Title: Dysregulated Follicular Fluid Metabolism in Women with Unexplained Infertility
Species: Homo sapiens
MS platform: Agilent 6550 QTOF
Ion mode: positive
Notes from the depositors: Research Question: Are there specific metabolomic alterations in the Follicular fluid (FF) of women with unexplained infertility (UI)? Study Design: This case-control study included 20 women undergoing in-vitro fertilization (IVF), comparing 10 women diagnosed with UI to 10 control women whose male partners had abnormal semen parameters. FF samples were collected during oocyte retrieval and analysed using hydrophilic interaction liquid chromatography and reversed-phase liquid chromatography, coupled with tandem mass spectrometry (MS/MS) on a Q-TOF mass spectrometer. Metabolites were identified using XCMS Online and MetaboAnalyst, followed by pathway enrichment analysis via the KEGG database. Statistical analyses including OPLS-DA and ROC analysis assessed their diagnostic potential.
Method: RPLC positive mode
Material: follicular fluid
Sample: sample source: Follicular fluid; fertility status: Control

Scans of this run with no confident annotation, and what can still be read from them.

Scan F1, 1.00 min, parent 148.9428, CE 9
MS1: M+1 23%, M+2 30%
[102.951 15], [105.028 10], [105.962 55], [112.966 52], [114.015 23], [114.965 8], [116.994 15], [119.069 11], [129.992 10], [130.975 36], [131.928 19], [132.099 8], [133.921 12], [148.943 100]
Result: Losses from the precursor: HCl to 112.966.

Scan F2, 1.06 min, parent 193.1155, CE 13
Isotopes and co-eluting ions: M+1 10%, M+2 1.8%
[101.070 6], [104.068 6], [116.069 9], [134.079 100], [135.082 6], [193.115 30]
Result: Low-mass fragments fit 134.079 C5H12NO3+, 116.069 C5H10NO2+, 101.070 C4H9N2O+.

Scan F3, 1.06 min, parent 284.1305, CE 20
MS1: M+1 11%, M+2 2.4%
[104.069 26] C4H10NO2+, [110.059 10] C6H8NO+, [122.080 68] C4H12NO3+, [127.036 20], [128.069 19] C6H10NO2+, [134.078 10], [146.080 100] C6H12NO3+, [156.063 11], [160.056 11], [164.087 8], [188.090 9] C8H14NO4+ loss of C2H8O4, [230.099 24] C10H16NO5+ loss of 3 H2O, [248.109 32], [284.128 17]
Result: Likely O=CC(NCC(O)C(O)CO)C(O)C(O)C(O)CO or a close isomer (C10H21NO8, [M+H]+). Class: Organooxygen compounds. Estimated probability 0.77.
Candidates for C10H21NO8 [M+H]+, with the chance of each: 0.13 O=CC(NCC(O)C(O)CO)C(O)C(O)C(O)CO; 0.06 O=C(CNC(CO)(CO)CO)C(O)C(O)C(O)CO (in silico); 0.81 not listed

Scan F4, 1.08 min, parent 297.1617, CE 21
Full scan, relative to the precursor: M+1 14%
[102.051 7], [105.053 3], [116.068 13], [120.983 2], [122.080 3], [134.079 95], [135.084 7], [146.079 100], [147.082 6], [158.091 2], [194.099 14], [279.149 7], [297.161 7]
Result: Low-mass fragments fit 134.079 C5H12NO3+. Tentative formulas, best first: C11H25N2O7+ (54% of fragment height).

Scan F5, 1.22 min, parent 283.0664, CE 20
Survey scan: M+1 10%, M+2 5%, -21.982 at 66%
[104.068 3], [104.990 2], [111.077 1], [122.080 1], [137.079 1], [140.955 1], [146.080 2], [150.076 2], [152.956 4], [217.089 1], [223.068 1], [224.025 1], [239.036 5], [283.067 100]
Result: Low-mass fragments fit 146.080 C6H12NO3+, 122.080 C4H12NO3+.

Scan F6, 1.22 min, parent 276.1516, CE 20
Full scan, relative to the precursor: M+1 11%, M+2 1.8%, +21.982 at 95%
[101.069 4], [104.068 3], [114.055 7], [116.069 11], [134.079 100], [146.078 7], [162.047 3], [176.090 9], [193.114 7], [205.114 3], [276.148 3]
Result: Low-mass fragments fit 134.079 C5H12NO3+.

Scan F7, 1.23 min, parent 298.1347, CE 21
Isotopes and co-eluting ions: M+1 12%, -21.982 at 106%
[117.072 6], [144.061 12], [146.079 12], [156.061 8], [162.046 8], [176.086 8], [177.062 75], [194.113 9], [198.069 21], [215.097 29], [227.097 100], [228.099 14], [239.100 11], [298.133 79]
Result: Low-mass fragments fit 146.079 C6H12NO3+.

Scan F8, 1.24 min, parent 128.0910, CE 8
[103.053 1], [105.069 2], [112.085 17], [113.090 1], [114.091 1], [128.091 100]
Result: No confident match or formula.
